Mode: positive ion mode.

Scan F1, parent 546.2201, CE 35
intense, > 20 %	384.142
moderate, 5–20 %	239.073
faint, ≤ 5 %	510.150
Ranked ion formulas (unconfirmed): C28H33N3NaO7+ (score 0.21, explains 71%). Retention time: 1907 s.

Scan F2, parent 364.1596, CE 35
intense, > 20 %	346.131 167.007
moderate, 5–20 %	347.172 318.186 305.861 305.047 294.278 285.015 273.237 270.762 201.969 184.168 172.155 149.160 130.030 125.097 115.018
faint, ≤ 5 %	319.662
No annotation. Retention time: 1864 s.

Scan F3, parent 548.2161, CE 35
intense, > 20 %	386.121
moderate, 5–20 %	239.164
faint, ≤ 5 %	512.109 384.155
Ranked ion formulas (unconfirmed): C24H40NO9P2+ (score 0.24, explains 84%). Retention time: 1896 s.

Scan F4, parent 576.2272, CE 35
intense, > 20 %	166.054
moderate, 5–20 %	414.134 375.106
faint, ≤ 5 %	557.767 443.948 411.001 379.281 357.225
No annotation. Retention time: 1779 s.

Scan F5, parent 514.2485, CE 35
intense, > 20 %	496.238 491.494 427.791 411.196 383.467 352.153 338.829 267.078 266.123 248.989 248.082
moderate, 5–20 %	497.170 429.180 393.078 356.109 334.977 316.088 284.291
Precursor loses H2O to 496.238. Retention time: 1848 s.

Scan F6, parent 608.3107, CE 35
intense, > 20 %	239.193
Ranked ion formulas (unconfirmed): C28H52NO9P2+ (score 0.28, explains 75%). Retention time: 1758 s.

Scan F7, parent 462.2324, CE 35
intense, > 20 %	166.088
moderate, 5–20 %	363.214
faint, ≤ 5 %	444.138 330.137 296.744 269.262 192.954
Unassigned. Retention time: 1797 s.

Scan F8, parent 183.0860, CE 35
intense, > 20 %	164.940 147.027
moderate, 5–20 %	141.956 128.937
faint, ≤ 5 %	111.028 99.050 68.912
Best ion formula, uncertain: C6H15O6+. Some main peaks are unassigned, so the spectrum may be mixed. Retention time: 1753 s.

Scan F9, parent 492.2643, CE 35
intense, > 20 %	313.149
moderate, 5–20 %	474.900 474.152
Ranked ion formulas (unconfirmed): C19H42NO13+ (score 0.27, explains 44%). Retention time: 1892 s.

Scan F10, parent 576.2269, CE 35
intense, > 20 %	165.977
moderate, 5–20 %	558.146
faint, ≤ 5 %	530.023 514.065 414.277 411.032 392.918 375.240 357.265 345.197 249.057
Ranked ion formulas (unconfirmed): C29H38NO9S+ (score 0.10, explains 58%). Retention time: 1776 s.

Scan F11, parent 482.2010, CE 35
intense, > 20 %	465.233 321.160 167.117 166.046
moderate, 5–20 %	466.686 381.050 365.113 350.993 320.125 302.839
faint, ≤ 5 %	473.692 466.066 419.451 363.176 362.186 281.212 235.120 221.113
Unassigned. Retention time: 1785 s.

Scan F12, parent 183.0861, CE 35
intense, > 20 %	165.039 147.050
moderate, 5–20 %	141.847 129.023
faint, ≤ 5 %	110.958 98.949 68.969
Best ion formula, uncertain: C6H15O6+. Some main peaks are unassigned, so the spectrum may be mixed. The spectrum may be mixed. Retention time: 1829 s.

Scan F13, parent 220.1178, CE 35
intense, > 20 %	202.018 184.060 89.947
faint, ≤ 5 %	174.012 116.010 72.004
Best ion formula, uncertain: C9H18NO5+. Some main peaks are unassigned, so the spectrum may be mixed. Retention time: 1840 s.

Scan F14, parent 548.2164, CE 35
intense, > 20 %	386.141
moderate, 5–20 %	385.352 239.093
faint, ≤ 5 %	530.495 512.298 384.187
Ranked ion formulas (unconfirmed): C18H39NNaO16+ (score 0.24, explains 71%). Retention time: 1894 s.

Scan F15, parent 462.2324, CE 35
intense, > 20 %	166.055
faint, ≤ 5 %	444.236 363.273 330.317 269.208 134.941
Ranked ion formulas (unconfirmed): C17H42N3O5P2S+ (score 0.14, explains 69%). Retention time: 1794 s.

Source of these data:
Listed for the study as a whole: Petroselinum crispum, blank sample
Acquired on: LTQ-FT (Thermo Fisher Scientific)
Run details: tissue: shoot; treatment: greenhouse grown, 34S labeled; cultivar: Paramount; organism: Petroselinum crispum
Dataset: LC-MS analysis of parsley
